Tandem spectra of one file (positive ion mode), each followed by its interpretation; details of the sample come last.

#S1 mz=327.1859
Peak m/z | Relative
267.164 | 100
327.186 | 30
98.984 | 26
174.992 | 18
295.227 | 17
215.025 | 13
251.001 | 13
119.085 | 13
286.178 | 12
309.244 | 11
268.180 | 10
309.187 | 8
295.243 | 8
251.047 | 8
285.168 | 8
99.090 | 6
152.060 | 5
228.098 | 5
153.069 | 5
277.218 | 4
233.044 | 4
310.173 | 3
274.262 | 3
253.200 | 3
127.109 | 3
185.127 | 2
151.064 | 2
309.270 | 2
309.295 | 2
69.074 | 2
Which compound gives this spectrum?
Losses from the precursor: C2H4O2 to 267.164. Low-mass fragments fit 119.085 C9H11+. Retention time: 90 s.

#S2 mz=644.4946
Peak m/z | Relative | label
644.496 | 100 | C32H70NO11+ (precursor)
627.469 | 11 | C32H67O11+ (loss of NH3)
459.282 | 6 | C20H43O11+
133.087 | 3 | 
177.112 | 2 | C8H17O4+
560.325 | 1 | 
558.306 | 1 | 
265.171 | 1 | 
89.058 | 1 | 
642.432 | 1 | 
415.264 | 1 | 
301.276 | 1 | 
341.301 | 1 | 
221.142 | 1 | 
586.377 | 1 | 
584.382 | 1 | 
584.093 | 1 | 
542.308 | 1 | 
184.072 | 1 | 
366.135 | 1 | 
Annotation?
Likely formula C32H66O11 ([M+NH4]+, ion C32H70NO11+). Class: Organooxygen compounds. A better scan would help confirm this. Estimated probability 0.80. Retention time: 93 s.
Chance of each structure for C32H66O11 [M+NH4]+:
  CCCCCCCCCCCCOCCOCCOCCOCCOCCOCCOCCOCCOCCOCCO: 37%
  other: 63%

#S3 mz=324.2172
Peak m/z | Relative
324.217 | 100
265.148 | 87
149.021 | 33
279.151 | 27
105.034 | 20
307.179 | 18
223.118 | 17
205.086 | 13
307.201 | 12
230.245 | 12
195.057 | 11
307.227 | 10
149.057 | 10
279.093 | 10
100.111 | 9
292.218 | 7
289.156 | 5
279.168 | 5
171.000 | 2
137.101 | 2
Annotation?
Tentative composition C18H30NO4+. Some main peaks are unassigned, so the spectrum may be mixed. Retention time: 66 s.

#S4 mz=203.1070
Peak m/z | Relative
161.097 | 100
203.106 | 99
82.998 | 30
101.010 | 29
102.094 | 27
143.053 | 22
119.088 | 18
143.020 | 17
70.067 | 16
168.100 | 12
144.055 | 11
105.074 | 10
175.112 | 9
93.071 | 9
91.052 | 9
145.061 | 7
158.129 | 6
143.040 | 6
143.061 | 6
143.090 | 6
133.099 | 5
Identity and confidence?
Losses from the precursor: C2H2O to 161.097. Retention time: 60 s.

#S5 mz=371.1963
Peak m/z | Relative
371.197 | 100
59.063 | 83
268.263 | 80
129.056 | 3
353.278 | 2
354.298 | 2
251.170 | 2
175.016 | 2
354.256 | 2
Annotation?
The ion is C21H27N2O4+. This ion alone may not settle the call. Some main peaks are unassigned, so the spectrum may be mixed. Retention time: 64 s.

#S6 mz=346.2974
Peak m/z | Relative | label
279.231 | 100 | C18H31O2+ (loss of CH9NO2)
311.258 | 96 | C19H35O3+ (loss of H2O + NH3)
329.271 | 80 | 
293.249 | 42 | C19H33O2+ (loss of 2 H2O + NH3)
346.298 | 34 | C19H40NO4+ (precursor)
261.226 | 20 | 
329.008 | 19 | 
297.207 | 11 | 
243.210 | 11 | C18H27+
329.241 | 11 | 
98.982 | 10 | 
109.102 | 10 | C8H13+
185.113 | 9 | 
113.094 | 8 | 
147.117 | 8 | C11H15+
95.086 | 8 | C7H11+
174.998 | 7 | 
135.117 | 7 | C10H15+
177.159 | 6 | 
149.133 | 6 | C11H17+
250.999 | 6 | 
139.112 | 6 | C9H15O+
161.131 | 6 | 
133.102 | 6 | 
137.131 | 5 | 
163.146 | 5 | 
223.166 | 5 | 
131.082 | 5 | 
329.088 | 5 | 
219.207 | 5 | 
329.206 | 4 | 
176.986 | 4 | 
169.123 | 4 | C10H17O2+
107.086 | 4 | C8H11+
195.134 | 4 | 
149.102 | 4 | 
Best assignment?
Tentative composition C19H40NO4+. The call may need more than this one scan. Estimated probability 0.52. Retention time: 70 s.

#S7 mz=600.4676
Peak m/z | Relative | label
600.465 | 100 | C30H66NO10+ (precursor)
583.442 | 11 | C30H63O10+ (loss of NH3)
415.255 | 10 | C18H39O10+
518.330 | 3 | 
133.086 | 3 | C6H13O3+
177.110 | 2 | 
459.243 | 2 | 
518.312 | 1 | 
89.062 | 1 | 
513.245 | 1 | 
454.300 | 1 | 
437.206 | 1 | 
301.278 | 1 | C21H35N+•
221.140 | 1 | 
327.246 | 1 | 
565.370 | 1 | 
265.168 | 1 | 
257.252 | 1 | 
565.429 | 1 | C30H61O9+ (loss of H2O + NH3)
480.158 | 1 | 
371.227 | 1 | C16H35O9+
345.299 | 1 | 
598.564 | 1 | 
598.623 | 1 | 
323.213 | 1 | 
540.241 | 1 | 
495.374 | 1 | 
71.088 | 1 | 
What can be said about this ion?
Tentatively Polidocanol, CCCCCCCCCCCCOCCOCCOCCOCCOCCOCCOCCOCCOCCO or a related isomer (C30H62O10, [M+NH4]+). Class: Organooxygen compounds. Estimated probability 0.63. Retention time: 93 s.
Chance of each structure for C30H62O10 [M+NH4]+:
  Polidocanol, CCCCCCCCCCCCOCCOCCOCCOCCOCCOCCOCCOCCOCCO: 63%
  CCCCCCCCCCC(C)OCCOCCOCCOCCOCCOCCOCCOCCOCCO (in silico): 3%
  other: 34%

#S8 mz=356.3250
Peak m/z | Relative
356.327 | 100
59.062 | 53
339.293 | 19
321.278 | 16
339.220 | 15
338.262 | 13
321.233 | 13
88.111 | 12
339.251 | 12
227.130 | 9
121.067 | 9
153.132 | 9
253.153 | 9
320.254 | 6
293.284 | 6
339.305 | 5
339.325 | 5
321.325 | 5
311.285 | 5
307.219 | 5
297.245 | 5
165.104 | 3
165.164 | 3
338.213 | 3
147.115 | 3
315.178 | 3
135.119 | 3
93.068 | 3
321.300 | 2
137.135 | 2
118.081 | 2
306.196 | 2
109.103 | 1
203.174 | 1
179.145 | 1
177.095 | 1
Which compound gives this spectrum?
Low-mass fragments fit 88.111 C5H14N+. Retention time: 85 s.

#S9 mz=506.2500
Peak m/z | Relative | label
489.227 | 100 | C30H33O6+ (loss of NH3)
105.069 | 20 | C8H9+
249.113 | 12 | C14H17O4+
369.167 | 11 | C22H25O5+
365.270 | 9 | 
119.049 | 5 | C8H7O+
383.155 | 3 | 
337.263 | 2 | 
What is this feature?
Tentative composition C30H36NO6+. Estimated probability 0.57. Retention time: 89 s.

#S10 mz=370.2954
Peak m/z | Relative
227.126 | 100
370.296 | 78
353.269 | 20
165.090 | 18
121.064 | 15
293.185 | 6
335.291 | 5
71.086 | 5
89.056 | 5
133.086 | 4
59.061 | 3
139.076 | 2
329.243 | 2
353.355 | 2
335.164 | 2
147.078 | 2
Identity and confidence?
The ion is C21H40NO4+. A better scan would help confirm this. Retention time: 95 s.

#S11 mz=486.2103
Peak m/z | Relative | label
469.184 | 100 | C26H29O8+ (loss of NH3)
383.112 | 85 | C21H19O7+
486.213 | 50 | C26H32NO8+ (precursor)
235.095 | 18 | C13H15O4+
149.024 | 9 | C8H5O3+
401.117 | 6 | 
451.173 | 6 | C26H27O7+ (loss of H2O + NH3)
297.037 | 5 | 
88.112 | 5 | 
217.090 | 5 | 
199.075 | 4 | 
303.154 | 3 | 
401.140 | 3 | 
269.053 | 3 | 
100.112 | 2 | 
Best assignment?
Likely formula C26H28O8 ([M+NH4]+, ion C26H32NO8+). Estimated probability 0.78. Retention time: 66 s.
Chance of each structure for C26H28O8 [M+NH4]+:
  CC1(C)COC(=O)c2ccc(cc2)C(=O)OCC(C)(C)COC(=O)c2ccc(cc2)C(=O)OC1: 23%
  CC1(C)COC(=O)c2cccc(c2)C(=O)OCC(C)(C)COC(=O)c2cccc(c2)C(=O)OC1: 20%
  CC1(C)COC(=O)c2ccccc2C(=O)OCC(C)(C)COC(=O)c2ccccc2C(=O)OC1: 17%
  O=C1OCCCCCOC(=O)c2ccc(cc2)C(=O)OCCCCCOC(=O)c2ccc1cc2: 4%
  other: 36%

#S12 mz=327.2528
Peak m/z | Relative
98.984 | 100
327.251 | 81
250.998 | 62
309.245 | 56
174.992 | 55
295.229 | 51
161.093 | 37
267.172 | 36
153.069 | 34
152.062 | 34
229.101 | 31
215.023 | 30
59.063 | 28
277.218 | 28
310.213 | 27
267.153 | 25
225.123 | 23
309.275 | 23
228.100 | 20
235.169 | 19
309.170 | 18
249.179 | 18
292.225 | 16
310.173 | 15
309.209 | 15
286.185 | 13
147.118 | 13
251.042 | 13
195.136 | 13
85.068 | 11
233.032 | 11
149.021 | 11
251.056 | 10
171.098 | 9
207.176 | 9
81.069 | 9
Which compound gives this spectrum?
Tentative composition C19H35O4+. Retention time: 63 s.

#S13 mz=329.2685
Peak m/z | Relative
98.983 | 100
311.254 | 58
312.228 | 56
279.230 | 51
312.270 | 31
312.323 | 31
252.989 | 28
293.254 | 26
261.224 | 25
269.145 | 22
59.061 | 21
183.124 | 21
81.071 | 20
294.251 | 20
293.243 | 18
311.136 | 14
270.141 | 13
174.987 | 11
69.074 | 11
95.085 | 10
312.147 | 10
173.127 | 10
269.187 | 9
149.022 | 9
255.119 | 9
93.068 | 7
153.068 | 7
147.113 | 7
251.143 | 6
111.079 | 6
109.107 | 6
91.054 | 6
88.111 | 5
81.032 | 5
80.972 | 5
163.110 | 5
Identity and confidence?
Tentative composition C19H37O4+. Retention time: 70 s.

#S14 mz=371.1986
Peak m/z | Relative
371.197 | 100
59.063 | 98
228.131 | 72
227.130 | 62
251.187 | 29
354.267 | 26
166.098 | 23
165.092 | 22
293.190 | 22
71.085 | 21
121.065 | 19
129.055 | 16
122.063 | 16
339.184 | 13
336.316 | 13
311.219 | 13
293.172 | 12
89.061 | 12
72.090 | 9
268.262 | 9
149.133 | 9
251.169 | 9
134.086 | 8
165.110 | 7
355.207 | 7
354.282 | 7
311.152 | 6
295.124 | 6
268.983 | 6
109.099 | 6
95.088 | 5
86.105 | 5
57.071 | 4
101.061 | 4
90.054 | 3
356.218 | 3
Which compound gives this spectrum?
Low-mass fragments fit 149.133 C11H17+, 121.065 C8H9O+, 71.085 C5H11+. Retention time: 92 s.

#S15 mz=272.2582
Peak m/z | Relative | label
272.258 | 100 | C16H34NO2+ (precursor)
212.238 | 45 | C14H30N+ (loss of C2H4O2)
254.248 | 14 | C16H32NO+ (loss of H2O)
87.044 | 7 | C4H7O2+
255.235 | 6 | 
237.225 | 2 | 
230.245 | 2 | 
224.239 | 1 | 
255.215 | 1 | 
255.129 | 1 | 
95.083 | 1 | 
255.196 | 1 | 
57.072 | 1 | 
Best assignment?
Tentative composition C16H34NO2+. The call may need more than this one scan. Estimated probability 0.58. Retention time: 80 s.

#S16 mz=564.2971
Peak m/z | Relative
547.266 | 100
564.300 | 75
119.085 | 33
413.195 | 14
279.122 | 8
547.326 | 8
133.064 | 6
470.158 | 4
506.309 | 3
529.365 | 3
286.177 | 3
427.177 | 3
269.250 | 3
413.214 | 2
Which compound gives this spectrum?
Losses from the precursor: NH3 to 547.266. Low-mass fragments fit 119.085 C9H11+. Retention time: 89 s.

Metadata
Organism: Aedes albopictus
Study design: Aedes albopictus were reared under short-day (diapause-inducing) or long-day (diapause-averting) photoperiod. Eggs were snap-frozen 11 days after oviposition. The study compares metabolomic and lipidomic profiles of diapausing and non-diapausing eggs.
Method: QTOF positive mode
Treatment: long day photoperiod (16h light:8h dark), non-diapause
Material: eggs
Time: 11 days post-oviposition
Study: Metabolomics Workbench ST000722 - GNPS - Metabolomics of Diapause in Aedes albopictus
